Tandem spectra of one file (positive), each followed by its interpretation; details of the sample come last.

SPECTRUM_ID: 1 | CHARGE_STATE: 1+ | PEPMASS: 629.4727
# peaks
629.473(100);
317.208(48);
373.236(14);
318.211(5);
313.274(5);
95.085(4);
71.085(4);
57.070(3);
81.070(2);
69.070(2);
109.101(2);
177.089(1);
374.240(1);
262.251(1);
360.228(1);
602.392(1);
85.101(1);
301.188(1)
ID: Tentative composition C37H66NaO6+. Eluted at 623 s.
Peak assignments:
  629.473 = C37H66NaO6+ precursor
  317.208 = C18H30NaO3+
  313.274 = C19H37O3+
  95.085 = C7H11+
  81.070 = C6H9+
  71.085 = C5H11+
  69.070 = C5H9+
  57.070 = C4H9+

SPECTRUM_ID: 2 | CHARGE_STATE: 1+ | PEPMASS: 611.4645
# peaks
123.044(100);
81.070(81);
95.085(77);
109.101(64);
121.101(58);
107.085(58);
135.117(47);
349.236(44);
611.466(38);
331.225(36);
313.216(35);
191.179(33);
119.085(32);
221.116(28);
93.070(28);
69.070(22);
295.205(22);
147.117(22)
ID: Tentative composition C39H63O5+. This ion alone may not settle the call. Eluted at 623 s.
Peak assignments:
  611.466 = C39H63O5+ precursor
  349.236 = C21H33O4+
  331.225 = C21H31O3+
  313.216 = C21H29O2+
  295.205 = C21H27O+
  221.116 = C13H17O3+
  191.179 = C14H23+
  147.117 = C11H15+
  135.117 = C10H15+
  123.044 = C7H7O2+
  121.101 = C9H13+
  119.085 = C9H11+
  109.101 = C8H13+
  107.085 = C8H11+
  95.085 = C7H11+
  93.070 = C7H9+
  81.070 = C6H9+
  69.070 = C5H9+

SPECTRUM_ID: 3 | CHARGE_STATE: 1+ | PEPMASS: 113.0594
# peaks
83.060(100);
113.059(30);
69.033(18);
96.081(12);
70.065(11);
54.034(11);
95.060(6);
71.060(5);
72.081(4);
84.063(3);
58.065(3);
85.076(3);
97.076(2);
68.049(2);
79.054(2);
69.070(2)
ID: Fragments with one fitting formula: 83.060 C4H7N2+, 69.033 C4H5O+, 54.034 C3H4N+. Eluted at 624 s.

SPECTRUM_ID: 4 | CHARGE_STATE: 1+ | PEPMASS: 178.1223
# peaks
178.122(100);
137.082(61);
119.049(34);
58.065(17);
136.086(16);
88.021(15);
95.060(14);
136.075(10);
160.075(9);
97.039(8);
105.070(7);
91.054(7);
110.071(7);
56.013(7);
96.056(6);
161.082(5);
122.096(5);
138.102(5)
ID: Ion formula C11H16NO+; adduct and structure open. Eluted at 624 s.

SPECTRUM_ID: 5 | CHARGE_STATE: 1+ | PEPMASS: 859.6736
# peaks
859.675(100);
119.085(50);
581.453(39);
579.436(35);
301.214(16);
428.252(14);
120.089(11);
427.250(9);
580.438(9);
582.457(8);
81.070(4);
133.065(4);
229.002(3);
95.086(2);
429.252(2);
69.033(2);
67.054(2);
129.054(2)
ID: Likely formula C54H92O6 ([M+Na]+, ion C54H92NaO6+). Eluted at 625 s.
Peak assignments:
  859.675 = C54H92NaO6+ precursor
  581.453 = C36H62NaO4+
  579.436 = C36H60NaO4+
  428.252 = C24H37NaO5+•
  301.214 = C18H30NaO2+
  133.065 = C9H9O+
  129.054 = C6H9O3+
  119.085 = C9H11+
  95.086 = C7H11+
  81.070 = C6H9+
  69.033 = C4H5O+
  67.054 = C5H7+

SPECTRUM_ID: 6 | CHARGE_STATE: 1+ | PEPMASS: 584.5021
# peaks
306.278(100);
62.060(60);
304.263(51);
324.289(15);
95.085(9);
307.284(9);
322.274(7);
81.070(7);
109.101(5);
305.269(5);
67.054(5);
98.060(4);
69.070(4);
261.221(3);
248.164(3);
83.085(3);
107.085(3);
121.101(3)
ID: Likely formula C38H65NO3 ([M+H]+, ion C38H66NO3+). Eluted at 627 s.
Ranked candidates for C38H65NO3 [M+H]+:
  0.10 CCC=CCC=CCC=CCCCCCCCC(=O)OCCNC(=O)CCCCCCCC=CCC=CCCCCC (in silico)
  0.05 CCC=CCC=CCC=CCCCCCCCC(=O)N(CCO)C(=O)CCCCCCCC=CCC=CCCCCC (in silico)
  0.85 none of these
Peak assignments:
  324.289 = C20H38NO2+
  322.274 = C20H36NO2+
  306.278 = C20H36NO+
  304.263 = C20H34NO+
  109.101 = C8H13+
  95.085 = C7H11+
  81.070 = C6H9+
  67.054 = C5H7+
  62.060 = C2H8NO+

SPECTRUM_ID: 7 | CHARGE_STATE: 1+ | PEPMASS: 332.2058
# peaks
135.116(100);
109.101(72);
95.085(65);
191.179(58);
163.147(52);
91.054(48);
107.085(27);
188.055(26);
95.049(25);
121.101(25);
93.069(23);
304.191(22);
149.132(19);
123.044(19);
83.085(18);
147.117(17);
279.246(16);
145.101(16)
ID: Tentative composition C16H30NO6+. This scan alone may not settle the call. Eluted at 629 s.
Peak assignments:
  191.179 = C14H23+
  188.055 = C7H10NO5+
  163.147 = C12H19+
  149.132 = C11H17+
  147.117 = C11H15+
  145.101 = C11H13+
  135.116 = C10H15+
  123.044 = C7H7O2+
  121.101 = C9H13+
  109.101 = C8H13+
  107.085 = C8H11+
  95.085 = C7H11+
  95.049 = C6H7O+
  93.069 = C7H9+
  91.054 = C7H7+
  83.085 = C6H11+

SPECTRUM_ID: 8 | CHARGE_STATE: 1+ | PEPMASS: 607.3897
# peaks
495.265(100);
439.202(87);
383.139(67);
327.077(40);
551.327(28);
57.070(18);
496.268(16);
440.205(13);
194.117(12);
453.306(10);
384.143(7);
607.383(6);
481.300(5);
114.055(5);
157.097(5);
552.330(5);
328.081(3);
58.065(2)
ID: Likely formula C38H55O4P ([M+H]+, ion C38H56O4P+). Likely class: Organic phosphoric acids and derivatives. Eluted at 632 s.
Ranked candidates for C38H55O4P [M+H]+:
  0.20 CC(C)(C)c1ccc(OP(=O)(Oc2ccc(C(C)(C)C)cc2C(C)(C)C)Oc2ccc(C(C)(C)C)cc2C(C)(C)C)cc1 (in silico)
  0.80 none of these
Peak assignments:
  607.383 = C38H56O4P+ precursor
  551.327 = C34H48O4P+
  495.265 = C30H40O4P+
  439.202 = C26H32O4P+
  383.139 = C22H24O4P+
  327.077 = C18H16O4P+
  57.070 = C4H9+

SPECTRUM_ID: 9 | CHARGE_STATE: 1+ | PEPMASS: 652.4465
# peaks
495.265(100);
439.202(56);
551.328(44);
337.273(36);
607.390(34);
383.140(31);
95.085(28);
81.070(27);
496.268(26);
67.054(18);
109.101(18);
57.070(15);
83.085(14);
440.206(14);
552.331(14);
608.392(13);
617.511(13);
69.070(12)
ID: Losses from the precursor: C2H7N to 607.390. Fragments with one fitting formula: 109.101 C8H13+, 95.085 C7H11+, 83.085 C6H11+, 81.070 C6H9+, 69.070 C5H9+, 67.054 C5H7+, 57.070 C4H9+. Eluted at 632 s.

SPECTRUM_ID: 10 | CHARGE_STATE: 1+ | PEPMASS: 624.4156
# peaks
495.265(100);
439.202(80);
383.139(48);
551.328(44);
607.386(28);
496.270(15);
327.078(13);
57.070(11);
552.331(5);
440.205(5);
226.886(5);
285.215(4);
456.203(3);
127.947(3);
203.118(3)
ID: Tentative composition C38H59NO4P+. Eluted at 633 s.
Ranked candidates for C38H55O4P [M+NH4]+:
  0.17 CC(C)(C)c1ccc(OP(=O)(Oc2ccc(C(C)(C)C)cc2C(C)(C)C)Oc2ccc(C(C)(C)C)cc2C(C)(C)C)cc1 (in silico)
  0.83 none of these
Peak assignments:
  551.328 = C34H48O4P+
  495.265 = C30H40O4P+
  439.202 = C26H32O4P+
  383.139 = C22H24O4P+
  327.078 = C18H16O4P+
  57.070 = C4H9+

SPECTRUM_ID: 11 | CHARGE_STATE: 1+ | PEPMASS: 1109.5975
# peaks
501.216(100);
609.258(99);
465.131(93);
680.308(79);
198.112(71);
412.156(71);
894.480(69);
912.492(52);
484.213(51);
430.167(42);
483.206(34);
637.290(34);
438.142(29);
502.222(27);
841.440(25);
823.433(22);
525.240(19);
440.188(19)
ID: Not annotated. Eluted at 633 s.

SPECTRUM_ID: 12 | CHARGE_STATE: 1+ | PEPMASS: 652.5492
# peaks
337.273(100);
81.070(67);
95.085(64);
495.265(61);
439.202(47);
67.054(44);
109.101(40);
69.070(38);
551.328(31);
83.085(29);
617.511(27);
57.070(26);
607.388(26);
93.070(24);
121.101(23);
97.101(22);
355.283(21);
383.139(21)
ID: Tentative composition C39H74NO6+. Eluted at 634 s.
Peak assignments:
  617.511 = C39H69O5+
  355.283 = C21H39O4+
  337.273 = C21H37O3+
  121.101 = C9H13+
  109.101 = C8H13+
  97.101 = C7H13+
  95.085 = C7H11+
  93.070 = C7H9+
  83.085 = C6H11+
  81.070 = C6H9+
  69.070 = C5H9+
  67.054 = C5H7+
  57.070 = C4H9+

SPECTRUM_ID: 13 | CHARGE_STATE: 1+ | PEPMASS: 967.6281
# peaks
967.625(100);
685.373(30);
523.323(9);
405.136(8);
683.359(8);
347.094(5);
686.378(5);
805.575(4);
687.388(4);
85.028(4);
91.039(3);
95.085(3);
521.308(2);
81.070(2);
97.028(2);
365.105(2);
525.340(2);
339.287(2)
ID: Losses from the precursor: C6H10O5 to 805.575. Fragments with one fitting formula: 97.028 C5H5O2+, 95.085 C7H11+, 91.039 C3H7O3+, 85.028 C4H5O2+, 81.070 C6H9+. Eluted at 634 s.

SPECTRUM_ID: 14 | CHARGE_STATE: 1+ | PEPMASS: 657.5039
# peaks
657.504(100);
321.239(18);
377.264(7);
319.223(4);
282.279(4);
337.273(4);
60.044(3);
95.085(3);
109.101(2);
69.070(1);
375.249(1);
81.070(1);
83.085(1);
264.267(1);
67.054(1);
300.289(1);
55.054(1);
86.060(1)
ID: Likely formula C39H70O6 ([M+Na]+, ion C39H70NaO6+). Eluted at 635 s.
Peak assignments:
  657.504 = C39H70NaO6+ precursor
  377.264 = C21H38NaO4+
  375.249 = C21H36NaO4+
  337.273 = C21H37O3+
  321.239 = C18H34NaO3+
  319.223 = C18H32NaO3+
  109.101 = C8H13+
  95.085 = C7H11+
  83.085 = C6H11+
  81.070 = C6H9+
  69.070 = C5H9+
  67.054 = C5H7+
  55.054 = C4H7+

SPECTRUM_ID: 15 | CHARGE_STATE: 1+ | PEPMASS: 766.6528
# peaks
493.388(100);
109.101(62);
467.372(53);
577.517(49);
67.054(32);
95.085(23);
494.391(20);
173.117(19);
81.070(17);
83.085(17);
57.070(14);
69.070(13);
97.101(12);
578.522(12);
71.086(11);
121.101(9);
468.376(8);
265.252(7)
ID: Tentative composition C46H88NO7+. Eluted at 635 s.
Peak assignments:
  577.517 = C37H69O4+
  493.388 = C30H53O5+
  467.372 = C28H51O5+
  265.252 = C18H33O+
  173.117 = C9H17O3+
  121.101 = C9H13+
  109.101 = C8H13+
  97.101 = C7H13+
  95.085 = C7H11+
  83.085 = C6H11+
  81.070 = C6H9+
  71.086 = C5H11+
  69.070 = C5H9+
  67.054 = C5H7+
  57.070 = C4H9+

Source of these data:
Organism: Alternaria
Acquired on: Q Exactive
Study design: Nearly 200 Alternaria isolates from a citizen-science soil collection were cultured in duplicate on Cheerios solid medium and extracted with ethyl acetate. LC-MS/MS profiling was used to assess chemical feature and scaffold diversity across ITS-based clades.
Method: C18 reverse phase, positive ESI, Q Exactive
Extract: ethyl acetate
Material: fungal culture extract
Time: 3 weeks
Dataset: Chemical and Genetic Fungal Diversity
Accession: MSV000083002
